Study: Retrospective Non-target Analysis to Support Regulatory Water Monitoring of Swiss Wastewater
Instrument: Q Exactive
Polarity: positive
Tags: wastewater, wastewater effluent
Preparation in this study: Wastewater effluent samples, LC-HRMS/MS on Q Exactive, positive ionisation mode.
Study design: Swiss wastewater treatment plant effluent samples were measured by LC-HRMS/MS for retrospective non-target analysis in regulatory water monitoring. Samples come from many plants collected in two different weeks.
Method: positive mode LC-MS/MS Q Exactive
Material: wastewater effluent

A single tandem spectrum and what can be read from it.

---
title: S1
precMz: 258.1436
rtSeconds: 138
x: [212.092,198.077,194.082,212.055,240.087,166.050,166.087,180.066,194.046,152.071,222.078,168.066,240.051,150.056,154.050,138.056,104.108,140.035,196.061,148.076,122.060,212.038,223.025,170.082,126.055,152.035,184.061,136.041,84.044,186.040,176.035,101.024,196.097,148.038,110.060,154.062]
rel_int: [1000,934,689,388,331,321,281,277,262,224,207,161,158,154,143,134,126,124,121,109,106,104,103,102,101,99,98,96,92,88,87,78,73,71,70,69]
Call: Fragments with one fitting formula: 166.087 C9H12NO2+, 154.050 C7H8NO3+, 138.056 C7H8NO2+, 126.055 C6H8NO2+, 122.060 C7H8NO+, 110.060 C6H8NO+, 104.108 C5H14NO+, 101.024 C4H5O3+, 84.044 C4H6NO+.
